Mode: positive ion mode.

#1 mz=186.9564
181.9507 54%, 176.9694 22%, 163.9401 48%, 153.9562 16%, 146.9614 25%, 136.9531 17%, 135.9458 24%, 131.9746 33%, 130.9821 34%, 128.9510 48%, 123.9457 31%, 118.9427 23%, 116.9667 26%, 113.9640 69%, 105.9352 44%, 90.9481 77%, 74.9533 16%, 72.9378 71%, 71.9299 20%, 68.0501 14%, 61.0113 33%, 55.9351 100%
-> Likely inorganic or metal-containing ion. Retention 57 s.

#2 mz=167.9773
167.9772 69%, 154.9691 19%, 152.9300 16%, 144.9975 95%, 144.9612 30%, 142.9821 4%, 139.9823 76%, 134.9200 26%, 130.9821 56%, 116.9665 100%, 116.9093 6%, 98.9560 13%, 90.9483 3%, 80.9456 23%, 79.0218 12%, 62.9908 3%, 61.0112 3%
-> Likely inorganic or metal-containing ion. Retention 56 s.

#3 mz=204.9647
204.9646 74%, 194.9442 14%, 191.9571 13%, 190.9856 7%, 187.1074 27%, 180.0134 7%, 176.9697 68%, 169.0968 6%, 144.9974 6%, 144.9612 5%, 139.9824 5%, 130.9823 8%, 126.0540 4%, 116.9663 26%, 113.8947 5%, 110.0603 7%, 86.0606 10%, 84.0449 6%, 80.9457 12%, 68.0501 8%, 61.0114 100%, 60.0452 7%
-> Likely inorganic or metal-containing ion. This scan alone may not settle the call. Retention 58 s.

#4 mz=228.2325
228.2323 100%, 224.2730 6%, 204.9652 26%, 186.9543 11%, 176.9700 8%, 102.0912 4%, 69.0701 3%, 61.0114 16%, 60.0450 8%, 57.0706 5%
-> Best ion formula, uncertain: C14H30NO+. Retention 64 s.

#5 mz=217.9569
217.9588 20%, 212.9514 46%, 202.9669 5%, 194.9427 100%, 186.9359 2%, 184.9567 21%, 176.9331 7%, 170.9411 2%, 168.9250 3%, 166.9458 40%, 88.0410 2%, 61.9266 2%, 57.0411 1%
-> Likely inorganic or metal-containing ion. Retention 58 s.

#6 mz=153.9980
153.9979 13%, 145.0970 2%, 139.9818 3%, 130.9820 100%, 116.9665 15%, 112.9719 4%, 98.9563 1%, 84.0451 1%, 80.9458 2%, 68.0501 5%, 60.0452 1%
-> Likely inorganic or metal-containing ion. Retention 64 s.

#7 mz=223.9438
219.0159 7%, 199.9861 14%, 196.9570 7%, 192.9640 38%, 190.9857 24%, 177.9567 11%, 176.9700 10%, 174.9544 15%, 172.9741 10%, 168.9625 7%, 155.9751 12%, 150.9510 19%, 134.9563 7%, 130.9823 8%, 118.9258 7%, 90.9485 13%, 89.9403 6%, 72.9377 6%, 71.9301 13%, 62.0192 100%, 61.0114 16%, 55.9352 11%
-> Likely inorganic or metal-containing ion. Retention 62 s.

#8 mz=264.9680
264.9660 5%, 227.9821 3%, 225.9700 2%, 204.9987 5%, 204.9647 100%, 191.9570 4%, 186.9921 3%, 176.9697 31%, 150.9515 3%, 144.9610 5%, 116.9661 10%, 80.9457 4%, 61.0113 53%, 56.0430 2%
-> Likely inorganic or metal-containing ion. Retention 56 s.

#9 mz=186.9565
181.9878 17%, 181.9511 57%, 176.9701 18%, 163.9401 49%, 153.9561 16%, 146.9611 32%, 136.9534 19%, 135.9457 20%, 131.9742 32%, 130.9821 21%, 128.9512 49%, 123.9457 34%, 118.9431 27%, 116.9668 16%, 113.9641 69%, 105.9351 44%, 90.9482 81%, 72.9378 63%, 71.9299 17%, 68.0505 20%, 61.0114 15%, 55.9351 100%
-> Likely inorganic or metal-containing ion. Retention 63 s.

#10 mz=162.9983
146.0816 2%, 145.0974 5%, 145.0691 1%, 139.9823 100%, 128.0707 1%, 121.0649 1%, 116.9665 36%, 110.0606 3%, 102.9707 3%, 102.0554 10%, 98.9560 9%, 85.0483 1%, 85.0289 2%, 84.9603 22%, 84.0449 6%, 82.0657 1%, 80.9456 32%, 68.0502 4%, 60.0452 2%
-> Likely inorganic or metal-containing ion. Retention 56 s.

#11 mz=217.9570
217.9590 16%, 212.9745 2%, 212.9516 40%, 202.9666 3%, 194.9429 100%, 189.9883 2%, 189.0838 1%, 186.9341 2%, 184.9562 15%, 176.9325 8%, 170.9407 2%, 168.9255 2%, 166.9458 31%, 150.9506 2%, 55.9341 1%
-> Likely inorganic or metal-containing ion. Retention 63 s.

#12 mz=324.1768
219.1940 1%, 205.1185 6% (C8H17N2O4+), 187.1078 4%, 173.0921 2%, 163.1079 100% (C6H15N2O3+), 162.0763 26% (C6H12NO4+), 146.0811 3%, 145.0974 10% (C6H13N2O2+), 144.0656 14% (C6H10NO3+), 128.0708 2%, 126.0552 3%, 115.0394 8% (C5H7O3+), 110.0604 4%, 102.0555 14% (C4H8NO2+), 98.0607 1%, 97.0287 2%, 85.0289 2%, 84.0449 6% (C4H6NO+), 72.0449 1%, 68.0502 4% (C4H6N+), 60.0450 2%
-> C12H26N3O7+; most likely C12H25N3O7 as [M+H]+. No structure assigned. Class: Organooxygen compounds. Retention 59 s.
Chance of each structure for C12H25N3O7 [M+H]+: 4-O-(6-Amino-6-deoxy-glucopyranosyl)-2-deoxy-streptamine, NCC1OC(OC2C(N)CC(N)C(O)C2O)C(O)C(O)C1O 27%; Paromamine, NC1CC(N)C(OC2OC(CO)C(O)C(O)C2N)C(O)C1O 21%; Tobramycin, fragment AB or degraded, NC1CC(N)C(OC2OC(CO)C(O)C(N)C2O)C(O)C1O 10%; something else 42%

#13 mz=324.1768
205.1180 7% (C8H17N2O4+), 187.1074 4% (C8H15N2O3+), 173.0926 2%, 163.1078 100% (C6H15N2O3+), 162.0762 26% (C6H12NO4+), 146.0812 2%, 145.0973 11% (C6H13N2O2+), 144.0656 14% (C6H10NO3+), 128.0707 2%, 126.0550 2%, 115.0393 8% (C5H7O3+), 110.0603 3%, 102.0554 15% (C4H8NO2+), 98.0604 2%, 97.0287 2%, 86.0605 1%, 85.0289 2%, 84.0450 7% (C4H6NO+), 68.0502 5% (C4H6N+), 60.0451 2%
-> C12H26N3O7+; most likely C12H25N3O7 as [M+H]+. No structure assigned. Class: Organooxygen compounds. Retention 64 s.
Chance of each structure for C12H25N3O7 [M+H]+: 4-O-(6-Amino-6-deoxy-glucopyranosyl)-2-deoxy-streptamine, NCC1OC(OC2C(N)CC(N)C(O)C2O)C(O)C(O)C1O 27%; Paromamine, NC1CC(N)C(OC2OC(CO)C(O)C(O)C2N)C(O)C1O 21%; Tobramycin, fragment AB or degraded, NC1CC(N)C(OC2OC(CO)C(O)C(N)C2O)C(O)C1O 10%; something else 42%

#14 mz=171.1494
171.1494 93% (C9H19N2O+ (precursor)), 148.9770 20%, 142.9816 2%, 142.1464 3%, 141.9705 3%, 130.9662 7%, 128.9502 2%, 127.0272 2%, 125.9616 5%, 107.9510 3%, 100.1122 2%, 89.9403 6%, 89.0715 100% (C3H9N2O+ (loss of C6H10)), 83.0861 29% (C6H11+ (loss of C3H8N2O)), 82.9431 2%, 72.0451 87% (C3H6NO+ (loss of C6H13N)), 71.9295 2%, 55.0550 11% (C4H7+), 52.0592 2%
-> C9H19N2O+; most likely C9H18N2O as [M+H]+. No structure assigned. Retention 59 s.
Chance of each structure for C9H18N2O [M+H]+: 3-Cyclohexyl-1,1-dimethylurea, CN(C)C(=O)NC1CCCCC1 14%; something else 86%

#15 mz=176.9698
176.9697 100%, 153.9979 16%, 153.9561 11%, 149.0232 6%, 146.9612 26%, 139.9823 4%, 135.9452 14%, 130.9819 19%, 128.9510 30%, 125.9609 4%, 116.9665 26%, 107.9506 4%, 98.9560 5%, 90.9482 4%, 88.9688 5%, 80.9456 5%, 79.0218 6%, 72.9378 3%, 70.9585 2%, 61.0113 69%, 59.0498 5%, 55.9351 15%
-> Likely inorganic or metal-containing ion. Retention 60 s.

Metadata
Mass spectrometer: Q Exactive HF
Preparation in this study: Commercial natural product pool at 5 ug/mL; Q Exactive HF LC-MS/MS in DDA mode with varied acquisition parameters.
Material: commercial natural products pool
Method: DDA, monoisotopic selection on
Dose: 5 ug/mL
Dataset: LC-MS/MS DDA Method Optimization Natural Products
